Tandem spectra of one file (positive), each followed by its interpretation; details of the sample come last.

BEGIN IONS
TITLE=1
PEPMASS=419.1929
71.086 25 C5H11+
72.081 82 C4H10N+
120.078 16 C6H11NNa+
149.021 100 C6H6NaO3+
197.101 78
260.153 48
274.121 86 C17H17NNaO+
359.124 28 C21H20NaO4+
373.131 43
373.202 65
END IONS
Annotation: [M+Na]+ of C23H28N2O4; best candidate, uncertain: Cc1cc(C)cc(C(=O)N(NC(=O)c2ccc3c(c2C)OCCO3)C(C)(C)C)c1. (p = 0.66). tR 631 s.
Possible structures for C23H28N2O4 [M+Na]+ (probability): 0.66 Cc1cc(C)cc(C(=O)N(NC(=O)c2ccc3c(c2C)OCCO3)C(C)(C)C)c1 | 0.34 not listed

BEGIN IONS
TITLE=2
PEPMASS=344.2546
55.056 6
72.082 51 C4H10N+
86.097 76 C5H12N+
149.021 9
185.164 100 C10H21N2O+
199.179 6
213.152 14 C15H19N+•
213.166 15
245.180 20
327.076 10
END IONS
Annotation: [M+H]+ of C17H33N3O4; a weak lead is Val-Leu-Ile, CCC(C)C(NC(=O)C(CC(C)C)NC(=O)C(N)C(C)C)C(=O)O or something close to it. Class: Polypeptides. A better scan would help confirm this. (p = 0.51). tR 638 s.
Possible structures for C17H33N3O4 [M+H]+ (probability): 0.05 Val-Ile-Ile, CCC(C)C(NC(=O)C(NC(=O)C(N)C(C)C)C(C)CC)C(=O)O | 0.04 Val-Ile-Leu, CCC(C)C(NC(=O)C(N)C(C)C)C(=O)NC(CC(C)C)C(=O)O | 0.03 Val-Leu-Ile, CCC(C)C(NC(=O)C(CC(C)C)NC(=O)C(N)C(C)C)C(=O)O | 0.88 not listed

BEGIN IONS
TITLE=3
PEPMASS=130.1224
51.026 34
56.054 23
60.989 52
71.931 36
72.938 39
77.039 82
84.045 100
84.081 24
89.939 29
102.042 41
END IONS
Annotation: C7H16NO+; most likely C7H15NO as [M+H]+. No structure assigned. Some main peaks are unassigned, so the spectrum may be mixed. tR 630 s.

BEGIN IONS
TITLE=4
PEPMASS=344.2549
55.058 12
69.071 12 C5H9+
72.082 65 C4H10N+
86.097 100 C5H12N+
185.164 94 C10H21N2O+
213.160 27 C11H21N2O2+
245.180 5
END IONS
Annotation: [M+H]+ of C17H33N3O4; a weak lead is Val-Leu-Ile, CCC(C)C(NC(=O)C(CC(C)C)NC(=O)C(N)C(C)C)C(=O)O or something close to it. Class: Polypeptides. (p = 0.52). tR 639 s.
Possible structures for C17H33N3O4 [M+H]+ (probability): 0.06 Val-Ile-Ile, CCC(C)C(NC(=O)C(NC(=O)C(N)C(C)C)C(C)CC)C(=O)O | 0.04 Val-Ile-Leu, CCC(C)C(NC(=O)C(N)C(C)C)C(=O)NC(CC(C)C)C(=O)O | 0.03 Val-Leu-Ile, CCC(C)C(NC(=O)C(CC(C)C)NC(=O)C(N)C(C)C)C(=O)O | 0.87 not listed

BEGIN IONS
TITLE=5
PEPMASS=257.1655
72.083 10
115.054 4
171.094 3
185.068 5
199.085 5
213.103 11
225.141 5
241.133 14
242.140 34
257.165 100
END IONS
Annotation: Ion formula probably C16H21N2O+. A better scan would help confirm this. tR 632 s.

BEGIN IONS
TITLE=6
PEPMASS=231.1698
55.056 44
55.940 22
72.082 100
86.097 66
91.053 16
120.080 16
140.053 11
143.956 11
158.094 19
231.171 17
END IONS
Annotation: C11H23N2O3+; most likely C11H22N2O3 as [M+H]+. No structure assigned. Some main peaks are unassigned, so the spectrum may be mixed. tR 606 s.

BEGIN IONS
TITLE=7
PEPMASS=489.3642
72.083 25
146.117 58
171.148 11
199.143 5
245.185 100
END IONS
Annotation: Ion formula probably C24H49N4O6+. This ion alone may not settle the call. tR 618 s.

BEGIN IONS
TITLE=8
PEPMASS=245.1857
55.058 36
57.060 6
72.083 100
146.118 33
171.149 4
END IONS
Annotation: Ion formula C12H25N2O3+; adduct and structure open. A better scan would help confirm this. Some main peaks are unassigned, so the spectrum may be mixed. tR 620 s.

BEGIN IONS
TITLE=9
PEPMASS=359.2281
86.096 100 C5H12N+
87.059 5
228.132 5
228.142 10
245.182 10
342.096 28
END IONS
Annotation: [M+H]+ of C16H30N4O5; a weak lead is Leu-Asn-Ile, CCC(C)C(NC(=O)C(CC(N)=O)NC(=O)C(N)CC(C)C)C(=O)O or something close to it. A better scan would help confirm this. (p = 0.50). tR 619 s.
Possible structures for C16H30N4O5 [M+H]+ (probability): 0.14 Leu-Asn-Ile, CCC(C)C(NC(=O)C(CC(N)=O)NC(=O)C(N)CC(C)C)C(=O)O | 0.09 Ile-Asn-Ile, CCC(C)C(N)C(=O)NC(CC(N)=O)C(=O)NC(C(=O)O)C(C)CC | 0.05 Ile-Asn-Leu, CCC(C)C(N)C(=O)NC(CC(N)=O)C(=O)NC(CC(C)C)C(=O)O | 0.05 Leu-Asn-Leu, CC(C)CC(N)C(=O)NC(CC(N)=O)C(=O)NC(CC(C)C)C(=O)O | 0.67 not listed

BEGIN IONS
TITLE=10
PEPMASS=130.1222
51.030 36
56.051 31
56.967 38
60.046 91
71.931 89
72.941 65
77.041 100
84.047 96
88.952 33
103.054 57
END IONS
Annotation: Ion formula probably C7H16NO+. Some main peaks are unassigned, so the spectrum may be mixed. tR 626 s.

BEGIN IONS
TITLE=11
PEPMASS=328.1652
144.081 46 C10H10N+
155.072 18 C11H9N+•
167.074 54 C12H9N+•
168.084 18
170.098 79
182.097 100 C13H12N+
199.123 28 C13H15N2+
299.142 30
311.141 54 C18H19N2O3+
328.163 27 precursor
END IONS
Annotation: C18H22N3O3+; most likely C18H21N3O3 as [M+H]+. No structure assigned. (p = 0.84). tR 627 s.
Possible structures for C18H21N3O3 [M+H]+ (probability): 0.05 CC1(C)c2[nH]c3ccccc3c2CC2C(=O)N(CCO)CC(=O)N21 | 0.05 NC(CCC(=O)Nc1c2c(cc3ccccc13)CCNC2)C(=O)O (in silico) | 0.90 not listed

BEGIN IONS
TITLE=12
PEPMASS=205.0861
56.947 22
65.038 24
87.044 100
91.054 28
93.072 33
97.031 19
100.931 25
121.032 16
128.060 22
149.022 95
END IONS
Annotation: Ion formula probably C12H13O3+. A better scan would help confirm this. tR 632 s.

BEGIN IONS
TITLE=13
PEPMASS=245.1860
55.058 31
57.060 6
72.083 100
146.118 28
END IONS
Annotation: Ion formula C12H25N2O3+; adduct and structure open. A better scan would help confirm this. Some main peaks are unassigned, so the spectrum may be mixed. tR 618 s.

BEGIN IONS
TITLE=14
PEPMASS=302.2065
69.074 13
70.067 6
86.096 100 C5H12N+
143.107 6 C8H15O2+
143.119 24 C7H15N2O+
171.114 19 C8H15N2O2+
189.120 23
197.967 6
217.042 22
302.204 12
END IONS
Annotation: C14H28N3O4+; most likely C14H27N3O4 as [M+H]+. No structure assigned. A better scan would help confirm this. (p = 0.92). tR 607 s.
Possible structures for C14H27N3O4 [M+H]+ (probability): 0.15 Gly-Ile-Ile, CCC(C)C(NC(=O)C(NC(=O)CN)C(C)CC)C(=O)O | 0.04 Gly-Leu-Ile, CCC(C)C(NC(=O)C(CC(C)C)NC(=O)CN)C(=O)O | 0.04 Gly-Ile-Leu, CCC(C)C(NC(=O)CN)C(=O)NC(CC(C)C)C(=O)O | 0.77 not listed

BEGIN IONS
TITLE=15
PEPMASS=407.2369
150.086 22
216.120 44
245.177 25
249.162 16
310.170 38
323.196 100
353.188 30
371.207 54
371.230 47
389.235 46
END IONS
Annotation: Unassigned. tR 606 s.

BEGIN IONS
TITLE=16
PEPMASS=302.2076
69.073 11
75.057 15
86.098 81 C5H12N+
132.102 8 C6H14NO2+
143.118 100 C7H15N2O+
171.114 9 C8H15N2O2+
END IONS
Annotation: [M+H]+ of C14H27N3O4; a weak lead is Gly-Leu-Ile, CCC(C)C(NC(=O)C(CC(C)C)NC(=O)CN)C(=O)O or something close to it. (p = 0.50). tR 612 s.
Possible structures for C14H27N3O4 [M+H]+ (probability): 0.17 Gly-Ile-Ile, CCC(C)C(NC(=O)C(NC(=O)CN)C(C)CC)C(=O)O | 0.05 Gly-Leu-Ile, CCC(C)C(NC(=O)C(CC(C)C)NC(=O)CN)C(=O)O | 0.04 Gly-Ile-Leu, CCC(C)C(NC(=O)CN)C(=O)NC(CC(C)C)C(=O)O | 0.74 not listed

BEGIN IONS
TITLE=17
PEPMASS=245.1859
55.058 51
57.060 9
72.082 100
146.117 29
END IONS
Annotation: Ion formula C12H25N2O3+; adduct and structure open. A better scan would help confirm this. tR 619 s.

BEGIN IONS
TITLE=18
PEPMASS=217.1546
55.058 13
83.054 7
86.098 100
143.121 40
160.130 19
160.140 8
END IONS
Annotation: Ion formula probably C10H21N2O3+. The call may need more than this one scan. Some main peaks are unassigned, so the spectrum may be mixed. tR 635 s.

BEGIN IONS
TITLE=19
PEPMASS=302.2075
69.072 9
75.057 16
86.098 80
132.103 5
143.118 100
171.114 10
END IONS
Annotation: Ion formula probably C14H28N3O4+. A better scan would help confirm this. tR 613 s.

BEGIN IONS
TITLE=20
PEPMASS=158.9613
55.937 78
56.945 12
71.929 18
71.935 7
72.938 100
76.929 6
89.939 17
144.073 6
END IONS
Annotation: Reads as inorganic or metal-containing ion. (p = 0.80). tR 629 s.

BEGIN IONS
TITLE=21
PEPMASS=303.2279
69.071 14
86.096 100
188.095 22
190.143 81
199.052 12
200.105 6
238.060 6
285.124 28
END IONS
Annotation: Small ions: 86.096 C5H12N+, 69.071 C5H9+. Possible markers: 86.096 (leucine or isoleucine immonium). tR 630 s.

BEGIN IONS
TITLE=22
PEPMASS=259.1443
72.937 5
84.047 31
102.055 36 C4H8NO2+
131.006 9
143.075 40
158.097 100 C11H12N+
170.100 18
172.109 6
176.962 6
180.083 4
END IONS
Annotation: C15H19N2O2+; most likely C15H18N2O2 as [M+H]+. No structure assigned. (p = 0.81). tR 625 s.
Possible structures for C15H18N2O2 [M+H]+ (probability): 0.14 CCOC(=O)C1Cc2c([nH]c3ccccc23)C(C)N1 | 0.86 not listed

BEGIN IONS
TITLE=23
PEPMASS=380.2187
55.057 11
72.082 90
123.044 4 C7H7O2+
136.075 18 C8H10NO+
165.056 20 C9H9O3+
171.149 100 C9H19N2O+
182.081 17 C9H12NO3+
199.144 43 C10H19N2O2+
281.151 21 C14H21N2O4+
END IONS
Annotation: [M+H]+ of C19H29N3O5; a weak lead is Val-Val-Tyr, CC(C)C(N)C(=O)NC(C(=O)NC(Cc1ccc(O)cc1)C(=O)O)C(C)C or something close to it. (p = 0.53). tR 638 s.
Possible structures for C19H29N3O5 [M+H]+ (probability): 0.41 Val-Val-Tyr, CC(C)C(N)C(=O)NC(C(=O)NC(Cc1ccc(O)cc1)C(=O)O)C(C)C | 0.59 not listed

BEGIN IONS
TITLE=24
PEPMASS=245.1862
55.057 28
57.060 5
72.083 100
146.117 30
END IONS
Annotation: Ion formula C12H25N2O3+; adduct and structure open. A better scan would help confirm this. Some main peaks are unassigned, so the spectrum may be mixed. tR 617 s.

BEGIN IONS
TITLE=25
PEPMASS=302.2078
69.072 12
75.057 14 C2H7N2O+
86.097 77 C5H12N+
132.100 8
143.117 100 C7H15N2O+
171.115 12
END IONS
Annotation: [M+H]+ of C14H27N3O4; a weak lead is Gly-Leu-Ile, CCC(C)C(NC(=O)C(CC(C)C)NC(=O)CN)C(=O)O or something close to it. (p = 0.50). tR 611 s.
Possible structures for C14H27N3O4 [M+H]+ (probability): 0.17 Gly-Ile-Ile, CCC(C)C(NC(=O)C(NC(=O)CN)C(C)CC)C(=O)O | 0.05 Gly-Leu-Ile, CCC(C)C(NC(=O)C(CC(C)C)NC(=O)CN)C(=O)O | 0.04 Gly-Ile-Leu, CCC(C)C(NC(=O)CN)C(=O)NC(CC(C)C)C(=O)O | 0.74 not listed

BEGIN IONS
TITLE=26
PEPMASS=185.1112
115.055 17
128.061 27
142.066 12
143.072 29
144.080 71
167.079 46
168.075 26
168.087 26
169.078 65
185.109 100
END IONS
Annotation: Unassigned. tR 631 s.

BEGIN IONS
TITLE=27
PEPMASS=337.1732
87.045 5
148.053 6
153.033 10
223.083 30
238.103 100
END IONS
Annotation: Ion formula probably C15H26N2NaO5+. This ion alone may not settle the call. tR 637 s.

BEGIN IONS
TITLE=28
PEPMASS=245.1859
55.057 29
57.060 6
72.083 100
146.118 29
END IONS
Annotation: Ion formula C12H25N2O3+; adduct and structure open. A better scan would help confirm this. Some main peaks are unassigned, so the spectrum may be mixed. tR 616 s.

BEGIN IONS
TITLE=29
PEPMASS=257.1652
72.083 11
185.068 6
199.088 5
213.100 11
213.134 4
225.135 5
227.118 6 C14H15N2O+
241.133 11 C15H17N2O+
242.141 34 C15H18N2O+•
257.164 100 precursor
END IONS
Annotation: C16H21N2O+; most likely C16H20N2O as [M+H]+. No structure assigned. A better scan would help confirm this. (p = 0.73). tR 634 s.

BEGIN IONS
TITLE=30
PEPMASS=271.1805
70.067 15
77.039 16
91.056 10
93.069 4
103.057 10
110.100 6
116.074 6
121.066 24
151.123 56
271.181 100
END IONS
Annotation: Ranked ion formulas (unconfirmed): C17H23N2O+, score 0.68. The first would be C17H22N2O as [M+H]+. Assuming C17H23N2O+: peaks explained: 151.123 C9H15N2+, 121.066 C8H9O+, 77.039 C6H5+. tR 630 s.

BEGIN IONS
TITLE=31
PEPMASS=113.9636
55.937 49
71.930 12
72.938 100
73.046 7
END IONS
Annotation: Reads as inorganic or metal-containing ion. (p = 0.80). tR 630 s.

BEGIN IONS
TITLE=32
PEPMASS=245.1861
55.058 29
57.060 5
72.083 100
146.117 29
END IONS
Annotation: Ion formula probably C12H25N2O3+. A better scan would help confirm this. Some main peaks are unassigned, so the spectrum may be mixed. tR 622 s.

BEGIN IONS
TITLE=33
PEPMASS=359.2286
69.073 12
86.097 100 C5H12N+
200.142 18
228.145 24
252.032 9
342.079 11
END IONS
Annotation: C16H31N4O5+; most likely C16H30N4O5 as [M+H]+. No structure assigned. A better scan would help confirm this. (p = 0.87). tR 618 s.
Possible structures for C16H30N4O5 [M+H]+ (probability): 0.14 Leu-Asn-Ile, CCC(C)C(NC(=O)C(CC(N)=O)NC(=O)C(N)CC(C)C)C(=O)O | 0.09 Ile-Asn-Ile, CCC(C)C(N)C(=O)NC(CC(N)=O)C(=O)NC(C(=O)O)C(C)CC | 0.05 Ile-Asn-Leu, CCC(C)C(N)C(=O)NC(CC(N)=O)C(=O)NC(CC(C)C)C(=O)O | 0.05 Leu-Asn-Leu, CC(C)CC(N)C(=O)NC(CC(N)=O)C(=O)NC(CC(C)C)C(=O)O | 0.67 not listed

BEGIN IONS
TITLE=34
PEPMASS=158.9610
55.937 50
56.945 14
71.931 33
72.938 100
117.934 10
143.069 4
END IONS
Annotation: Reads as inorganic or metal-containing ion. (p = 0.80). tR 631 s.

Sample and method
Source given for the study: vinegar
Mass spectrometer: Agilent 5977B,  TripleTOF5600
Material: commercial vinegar
Data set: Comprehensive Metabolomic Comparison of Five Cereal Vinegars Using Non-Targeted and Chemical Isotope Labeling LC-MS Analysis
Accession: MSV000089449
